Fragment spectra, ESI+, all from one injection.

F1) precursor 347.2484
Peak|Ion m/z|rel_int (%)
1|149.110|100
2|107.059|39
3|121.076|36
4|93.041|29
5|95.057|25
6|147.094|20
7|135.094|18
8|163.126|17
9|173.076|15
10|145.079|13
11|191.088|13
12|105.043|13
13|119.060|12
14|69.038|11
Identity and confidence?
Fragments with one fitting formula: 121.076 C7H9N2+, 119.060 C7H7N2+. RT 6.3 min.

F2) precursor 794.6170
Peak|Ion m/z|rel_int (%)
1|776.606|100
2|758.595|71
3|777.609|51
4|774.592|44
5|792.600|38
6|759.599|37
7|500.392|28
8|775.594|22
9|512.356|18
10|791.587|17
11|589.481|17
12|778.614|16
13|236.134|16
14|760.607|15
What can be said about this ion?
Precursor loses H2O to 776.606, 2 H2O to 758.595. RT 6.3 min.

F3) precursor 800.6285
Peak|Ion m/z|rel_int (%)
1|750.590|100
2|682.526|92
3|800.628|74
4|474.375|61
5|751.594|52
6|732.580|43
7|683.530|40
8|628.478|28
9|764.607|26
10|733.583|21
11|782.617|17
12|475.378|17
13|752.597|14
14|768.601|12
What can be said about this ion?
Precursor loses H2O to 782.617, CH4O to 768.601, 2 H2O to 764.607. RT 6.3 min.

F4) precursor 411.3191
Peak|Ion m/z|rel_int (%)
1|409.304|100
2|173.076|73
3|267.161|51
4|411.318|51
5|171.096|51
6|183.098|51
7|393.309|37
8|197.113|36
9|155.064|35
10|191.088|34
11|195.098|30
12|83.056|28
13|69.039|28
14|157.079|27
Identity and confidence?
Precursor loses H2O to 393.309. RT 6.3 min.

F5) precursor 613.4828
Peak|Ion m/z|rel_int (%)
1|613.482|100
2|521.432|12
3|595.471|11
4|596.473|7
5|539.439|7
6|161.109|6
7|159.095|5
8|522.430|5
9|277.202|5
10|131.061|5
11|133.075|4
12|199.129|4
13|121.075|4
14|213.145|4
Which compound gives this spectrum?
Precursor loses H2O to 595.471. Fragments with one fitting formula: 133.075 C8H9N2+, 121.075 C7H9N2+. RT 6.5 min.

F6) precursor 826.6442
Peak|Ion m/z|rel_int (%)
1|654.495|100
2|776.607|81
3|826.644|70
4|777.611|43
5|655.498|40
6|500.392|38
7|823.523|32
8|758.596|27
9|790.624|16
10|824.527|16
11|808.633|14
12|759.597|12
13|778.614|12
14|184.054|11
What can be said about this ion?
Precursor loses H2O to 808.633, 2 H2O to 790.624. RT 6.5 min.

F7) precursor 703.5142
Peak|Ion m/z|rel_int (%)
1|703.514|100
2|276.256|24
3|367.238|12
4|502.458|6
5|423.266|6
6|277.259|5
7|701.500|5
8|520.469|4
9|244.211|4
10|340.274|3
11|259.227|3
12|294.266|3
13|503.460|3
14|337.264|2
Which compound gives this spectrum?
Ion formula probably C38H73NO8P+. What was isolated is the M+1 isotope of that ion. RT 6.7 min.

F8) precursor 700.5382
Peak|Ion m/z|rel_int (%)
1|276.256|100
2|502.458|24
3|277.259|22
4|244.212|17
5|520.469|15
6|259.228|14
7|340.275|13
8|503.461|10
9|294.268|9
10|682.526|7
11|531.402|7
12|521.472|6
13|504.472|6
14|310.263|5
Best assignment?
Ion formula probably C39H74NO9+. RT 6.7 min.

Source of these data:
Sample origin: Suillellus amygdalinus
MS platform: impact HD
Setting: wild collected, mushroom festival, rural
Material: mushroom fruiting body tissue
Extract: methanol
Study: Mount Pisgah Mushrooms 2019 Samples
Repository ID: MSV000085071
